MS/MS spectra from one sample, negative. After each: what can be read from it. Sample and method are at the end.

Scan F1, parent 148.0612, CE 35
[52.850, 22], [55.005, 18], [65.823, 21], [70.029, 81] <C3H4NO- (C2H6O3 lost)>, [82.459, 19], [107.473, 22], [109.825, 20], [120.066, 100] <C4H10NO3- (CO lost)>
-> Best ion formula, uncertain: C5H10NO4-. This scan alone may not settle the call. RT 4.4 min.

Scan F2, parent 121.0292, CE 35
[59.183, 4], [61.573, 4], [61.597, 4], [67.609, 5], [70.470, 4], [79.682, 4], [92.026, 35] <C6H4O-•>, [114.609, 4], [118.374, 4], [121.029, 100] <C7H5O2- precursor>
-> C7H5O2-; most likely C7H6O2 as [M-H]-. No structure assigned. This scan alone may not settle the call. RT 4.4 min.
Possible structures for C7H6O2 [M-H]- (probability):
- 4-hydroxybenzaldehyde, O=Cc1ccc(O)cc1, p=0.43
- 3-Hydroxybenzaldehyde, O=Cc1cccc(O)c1, p=0.10
- 2-Hydroxybenzaldehyde, O=Cc1ccccc1O, p=0.07
- not listed, p=0.40

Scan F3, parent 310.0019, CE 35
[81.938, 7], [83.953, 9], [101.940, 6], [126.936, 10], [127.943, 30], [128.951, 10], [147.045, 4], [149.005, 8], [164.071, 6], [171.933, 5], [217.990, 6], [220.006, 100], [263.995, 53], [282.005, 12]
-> Mass differences fit CO to 282.005, CH2O2 to 263.995. RT 4.4 min.

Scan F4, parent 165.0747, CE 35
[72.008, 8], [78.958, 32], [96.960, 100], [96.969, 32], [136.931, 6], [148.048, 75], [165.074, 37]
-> Mass differences fit NH3 to 148.048. RT 4.4 min.

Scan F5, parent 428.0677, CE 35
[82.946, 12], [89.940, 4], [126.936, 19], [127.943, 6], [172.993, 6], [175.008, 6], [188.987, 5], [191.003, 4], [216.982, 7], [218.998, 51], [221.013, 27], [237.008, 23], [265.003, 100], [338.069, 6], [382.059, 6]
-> Candidate ion formulas, none certain: C19H20Cl2NO6- (83% of fragment height). RT 4.4 min.

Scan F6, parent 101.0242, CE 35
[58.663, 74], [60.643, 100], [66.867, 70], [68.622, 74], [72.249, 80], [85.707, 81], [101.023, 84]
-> Best ion formula, uncertain: C4H5O3-. Possibly formed in the source. Some main peaks are unassigned, so the spectrum may be mixed. The spectrum may be mixed. RT 4.4 min.

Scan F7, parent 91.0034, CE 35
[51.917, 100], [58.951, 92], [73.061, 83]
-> Likely inorganic or metal-containing ion. This scan alone may not settle the call. RT 4.4 min.

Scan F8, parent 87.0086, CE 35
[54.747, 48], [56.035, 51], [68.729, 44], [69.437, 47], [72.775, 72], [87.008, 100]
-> Best ion formula, uncertain: C3H3O3-. Possibly formed in the source. Some main peaks are unassigned, so the spectrum may be mixed. RT 4.4 min.

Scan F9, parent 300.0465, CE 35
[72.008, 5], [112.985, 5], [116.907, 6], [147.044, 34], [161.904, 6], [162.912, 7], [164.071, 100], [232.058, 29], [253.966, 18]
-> Candidate ion formulas, none certain: C13H15ClNO3S- (46% of fragment height). RT 4.4 min.

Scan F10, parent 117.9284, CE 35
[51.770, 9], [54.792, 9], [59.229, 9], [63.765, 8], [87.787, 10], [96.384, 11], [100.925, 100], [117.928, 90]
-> Likely inorganic or metal-containing ion. This scan alone may not settle the call. RT 4.4 min.

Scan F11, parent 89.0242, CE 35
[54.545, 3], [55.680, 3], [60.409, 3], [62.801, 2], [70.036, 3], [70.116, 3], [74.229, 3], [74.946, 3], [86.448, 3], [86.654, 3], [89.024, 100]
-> The ion is C3H5O3-. This scan alone may not settle the call. RT 4.5 min.

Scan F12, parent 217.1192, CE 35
[78.958, 12], [81.928, 11], [96.959, 51], [103.908, 10], [116.928, 21], [130.087, 93] <C6H12NO2- (C3H5NO2 lost)>, [134.832, 12], [171.101, 12], [187.108, 100] <C8H15N2O3- (CH2O lost)>, [217.118, 27] <C9H17N2O4- precursor>
-> C9H17N2O4-; most likely C9H18N2O4 as [M-H]-. No structure assigned. This scan alone may not settle the call. RT 4.5 min.
Possible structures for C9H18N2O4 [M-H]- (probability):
- Serylleucine, CC(C)CC(NC(=O)C(N)CO)C(=O)O, p=0.29
- Ser-Ile, CCC(C)C(NC(=O)C(N)CO)C(=O)O, p=0.06
- isoleucylserine, CCC(C)C(N)C(=O)NC(CO)C(=O)O, p=0.06
- Leu-Ser, CC(C)CC(N)C(=O)NC(CO)C(=O)O, p=0.04
- not listed, p=0.55

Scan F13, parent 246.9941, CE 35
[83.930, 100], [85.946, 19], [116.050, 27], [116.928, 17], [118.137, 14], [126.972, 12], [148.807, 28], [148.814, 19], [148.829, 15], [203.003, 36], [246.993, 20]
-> Likely inorganic or metal-containing ion. RT 4.5 min.

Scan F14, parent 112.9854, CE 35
[51.324, 13], [53.799, 13], [63.152, 14], [68.995, 100] <CF3- (CO2 lost)>, [72.585, 14]
-> Likely Trifluoroacetic acid, O=C(O)C(F)(F)F (C2HF3O2, [M-H]-). This scan alone may not settle the call. RT 4.5 min.
Possible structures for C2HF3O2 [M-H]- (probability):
- Trifluoroacetic acid, O=C(O)C(F)(F)F, p=0.77
- not listed, p=0.23

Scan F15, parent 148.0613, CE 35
[52.710, 15], [54.821, 15], [59.477, 13], [63.879, 13], [69.207, 14], [70.029, 56] <C3H4NO- (C2H6O3 lost)>, [77.251, 14], [102.950, 14], [103.176, 15], [116.310, 14], [116.498, 16], [120.066, 100] <C4H10NO3- (CO lost)>
-> Best ion formula, uncertain: C5H10NO4-. RT 4.5 min.

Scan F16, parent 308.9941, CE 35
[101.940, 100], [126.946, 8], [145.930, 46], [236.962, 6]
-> Likely inorganic or metal-containing ion. This scan alone may not settle the call. RT 4.5 min.

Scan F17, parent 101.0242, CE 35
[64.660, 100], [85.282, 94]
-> Best ion formula, uncertain: C4H5O3-. This scan alone may not settle the call. Some main peaks are unassigned, so the spectrum may be mixed. The spectrum may be mixed. RT 4.5 min.

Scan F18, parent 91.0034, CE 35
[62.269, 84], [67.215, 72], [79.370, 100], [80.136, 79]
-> Likely inorganic or metal-containing ion. This scan alone may not settle the call. RT 4.5 min.

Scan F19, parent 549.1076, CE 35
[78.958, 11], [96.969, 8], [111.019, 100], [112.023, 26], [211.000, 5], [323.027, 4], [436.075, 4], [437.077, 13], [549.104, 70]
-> Best ion formula, uncertain: C18H23N5O13P-. What was isolated is the M+1 isotope of that ion. RT 4.5 min.

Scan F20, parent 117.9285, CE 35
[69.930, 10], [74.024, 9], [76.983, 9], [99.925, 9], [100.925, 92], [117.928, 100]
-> Likely inorganic or metal-containing ion. This scan alone may not settle the call. RT 4.5 min.

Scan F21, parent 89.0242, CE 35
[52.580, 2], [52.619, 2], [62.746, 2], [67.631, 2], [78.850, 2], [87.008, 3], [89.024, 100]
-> The ion is C3H5O3-. This scan alone may not settle the call. RT 4.5 min.

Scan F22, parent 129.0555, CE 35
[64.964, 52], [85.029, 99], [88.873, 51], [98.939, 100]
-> The ion is C6H9O3-. This scan alone may not settle the call. Some main peaks are unassigned, so the spectrum may be mixed. RT 4.6 min.

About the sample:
Species: Homo sapiens
Mass spectrometer: Thermo Fusion Tribrid Orbitrap
Run details: material: colon biopsy; treatment: before FMT-AID; clinical group: ulcerative colitis; factor: Pre-FMT; sample source: Biopsy; chromatography: Reversed phase; ACQUITY UPLC CSH C18 (100 x 1 mm, 1.7 um)
Data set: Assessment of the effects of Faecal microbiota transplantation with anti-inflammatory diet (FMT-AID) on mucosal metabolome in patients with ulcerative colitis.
